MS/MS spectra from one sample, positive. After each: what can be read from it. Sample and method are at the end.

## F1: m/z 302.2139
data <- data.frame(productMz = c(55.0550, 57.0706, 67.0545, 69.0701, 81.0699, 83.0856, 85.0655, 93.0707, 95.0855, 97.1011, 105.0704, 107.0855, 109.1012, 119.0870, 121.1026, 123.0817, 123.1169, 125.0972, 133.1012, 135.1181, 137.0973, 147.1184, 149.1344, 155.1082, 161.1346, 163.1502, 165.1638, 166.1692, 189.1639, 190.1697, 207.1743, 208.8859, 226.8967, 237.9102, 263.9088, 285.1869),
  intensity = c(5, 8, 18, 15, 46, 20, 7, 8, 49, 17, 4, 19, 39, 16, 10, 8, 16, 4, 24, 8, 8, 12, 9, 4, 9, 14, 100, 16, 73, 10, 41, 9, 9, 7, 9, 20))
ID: Ion formula probably C16H32NO2S+. It comes off at 4.3 min.
Fragment ions: 285.1869 C16H29O2S+ | 207.1743 C14H23O+ | 189.1639 C14H21+ | 165.1638 C12H21+ | 133.1012 C10H13+ | 123.1169 C9H15+ | 109.1012 C8H13+ | 107.0855 C8H11+ | 105.0704 C8H9+ | 97.1011 C7H13+ | 95.0855 C7H11+ | 93.0707 C7H9+ | 85.0655 C5H9O+ | 83.0856 C6H11+ | 81.0699 C6H9+ | 69.0701 C5H9+ | 67.0545 C5H7+ | 57.0706 C4H9+ | 55.0550 C4H7+

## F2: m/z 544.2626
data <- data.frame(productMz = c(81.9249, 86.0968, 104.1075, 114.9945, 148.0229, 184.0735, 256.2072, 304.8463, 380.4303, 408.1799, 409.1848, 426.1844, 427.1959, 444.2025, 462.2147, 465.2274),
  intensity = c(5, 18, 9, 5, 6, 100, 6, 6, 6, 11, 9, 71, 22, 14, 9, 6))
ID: Low-mass fragments fit 104.1075 C5H14NO+, 86.0968 C5H12N+. It comes off at 4.3 min.

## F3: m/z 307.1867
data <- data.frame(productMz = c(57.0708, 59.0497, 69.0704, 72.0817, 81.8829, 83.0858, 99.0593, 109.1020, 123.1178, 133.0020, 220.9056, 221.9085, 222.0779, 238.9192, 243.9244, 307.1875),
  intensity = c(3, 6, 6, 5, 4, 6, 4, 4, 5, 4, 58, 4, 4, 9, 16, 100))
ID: Low-mass fragments fit 123.1178 C9H15+, 109.1020 C8H13+, 83.0858 C6H11+, 72.0817 C4H10N+, 69.0704 C5H9+, 59.0497 C3H7O+, 57.0708 C4H9+. It comes off at 4.2 min.

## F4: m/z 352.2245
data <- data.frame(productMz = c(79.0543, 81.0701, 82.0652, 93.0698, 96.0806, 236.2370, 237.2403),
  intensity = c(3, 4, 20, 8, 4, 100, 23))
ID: Ion formula C16H35NO5P+; adduct and structure open. Much of the strong signal is not assigned to this ion. It comes off at 4.3 min.

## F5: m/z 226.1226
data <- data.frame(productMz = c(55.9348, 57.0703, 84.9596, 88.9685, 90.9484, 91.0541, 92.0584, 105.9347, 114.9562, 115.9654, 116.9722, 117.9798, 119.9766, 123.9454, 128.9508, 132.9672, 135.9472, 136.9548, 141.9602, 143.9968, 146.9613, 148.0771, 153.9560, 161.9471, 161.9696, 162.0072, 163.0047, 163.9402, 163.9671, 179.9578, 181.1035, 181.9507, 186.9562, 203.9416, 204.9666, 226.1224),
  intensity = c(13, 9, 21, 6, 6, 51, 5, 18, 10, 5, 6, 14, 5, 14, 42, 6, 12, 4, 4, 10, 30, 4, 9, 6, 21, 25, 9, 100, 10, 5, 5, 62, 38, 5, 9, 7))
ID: Ion formula probably C15H16NO+. Much of the strong signal is not assigned to this ion. It comes off at 4.3 min.

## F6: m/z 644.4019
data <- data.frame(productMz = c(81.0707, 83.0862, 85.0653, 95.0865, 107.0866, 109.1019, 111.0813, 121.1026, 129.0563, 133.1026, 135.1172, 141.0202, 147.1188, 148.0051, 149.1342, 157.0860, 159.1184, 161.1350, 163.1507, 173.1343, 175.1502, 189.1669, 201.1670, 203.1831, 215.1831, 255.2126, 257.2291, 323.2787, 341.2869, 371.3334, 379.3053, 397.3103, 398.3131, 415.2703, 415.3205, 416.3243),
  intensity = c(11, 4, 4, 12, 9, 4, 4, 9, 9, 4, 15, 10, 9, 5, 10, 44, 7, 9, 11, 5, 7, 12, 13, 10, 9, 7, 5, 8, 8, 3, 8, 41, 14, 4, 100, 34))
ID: Ion formula probably C33H58NO11+. Another ion of the same compound would help confirm this. It comes off at 4.2 min.
Fragment ions: 415.3205 C27H43O3+ | 415.2703 C22H39O7+ | 379.3053 C20H43O6+ | 157.0860 C8H13O3+ | 135.1172 C10H15+ | 95.0865 C7H11+ | 85.0653 C5H9O+ | 83.0862 C6H11+ | 81.0707 C6H9+

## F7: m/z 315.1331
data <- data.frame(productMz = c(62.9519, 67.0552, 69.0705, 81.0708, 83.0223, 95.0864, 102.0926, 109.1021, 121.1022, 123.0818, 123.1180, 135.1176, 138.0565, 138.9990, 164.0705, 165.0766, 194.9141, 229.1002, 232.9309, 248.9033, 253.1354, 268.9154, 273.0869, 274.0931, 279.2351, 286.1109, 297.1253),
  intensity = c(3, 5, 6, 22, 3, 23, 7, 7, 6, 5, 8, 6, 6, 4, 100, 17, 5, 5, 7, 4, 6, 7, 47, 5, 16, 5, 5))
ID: Likely formula C17H18N2O4 ([M+H]+, ion C17H19N2O4+). This scan alone may not settle the call. It comes off at 4.2 min.
Fragment ions: 273.0869 C14H13N2O4+ | 164.0705 C9H10NO2+ | 135.1176 C10H15+ | 121.1022 C9H13+ | 109.1021 C8H13+ | 95.0864 C7H11+ | 81.0708 C6H9+ | 69.0705 C5H9+ | 67.0552 C5H7+

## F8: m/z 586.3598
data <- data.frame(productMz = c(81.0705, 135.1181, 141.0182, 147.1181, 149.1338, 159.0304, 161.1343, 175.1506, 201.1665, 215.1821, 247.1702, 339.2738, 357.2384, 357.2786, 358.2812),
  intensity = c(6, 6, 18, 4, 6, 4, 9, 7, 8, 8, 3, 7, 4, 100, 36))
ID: [M+NH4]+ of C30H48O10; a weak lead is chenodeoxycholoyl-24-O-(beta-glucuronate), CC(CCC(=O)OC1OC(C(=O)O)C(O)C(O)C1O)C1CCC2C3C(O)CC4CC(O)CCC4(C)C3CCC12C or something close to it. Likely class: Steroids and steroid derivatives. This scan alone may not settle the call. It comes off at 4.3 min.
Fragment ions: 357.2786 C24H37O2+ | 141.0182 C6H5O4+ | 81.0705 C6H9+
Possible structures for C30H48O10 [M+NH4]+ (probability): 0.21 chenodeoxycholoyl-24-O-(beta-glucuronate), CC(CCC(=O)OC1OC(C(=O)O)C(O)C(O)C1O)C1CCC2C3C(O)CC4CC(O)CCC4(C)C3CCC12C | 0.08 hyodeoxycholate 6-O-(beta-glucuronate), CC(CCC(=O)O)C1CCC2C3CC(OC4OC(C(=O)O)C(O)C(O)C4O)C4CC(O)CCC4(C)C3CCC12C | 0.06 CC(CCC(=O)O)C1CCC2C3C(O)CC4CC(OC5OC(C(=O)O)C(O)C(O)C5O)CCC4(C)C3CCC12C | 0.05 deoxycholic acid 3-glucuronide, CC(CCC(=O)O)C1CCC2C3CCC4CC(OC5OC(C(=O)O)C(O)C(O)C5O)CCC4(C)C3CC(O)C12C | 0.04 deoxycholoyl-24-O-(beta-glucuronate), CC(CCC(=O)OC1OC(C(=O)O)C(O)C(O)C1O)C1CCC2C3CCC4CC(O)CCC4(C)C3CC(O)C12C | 0.56 other

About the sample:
Organism: Homo sapiens
Acquired on: Q Exactive
Preparation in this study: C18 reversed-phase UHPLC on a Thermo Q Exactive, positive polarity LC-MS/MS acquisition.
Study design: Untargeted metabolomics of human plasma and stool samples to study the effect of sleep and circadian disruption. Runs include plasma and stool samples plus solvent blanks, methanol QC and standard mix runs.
Method: C18 RP-UHPLC, positive mode, Q Exactive
Material: blood plasma
Study: ONR HumanStudy
Accession: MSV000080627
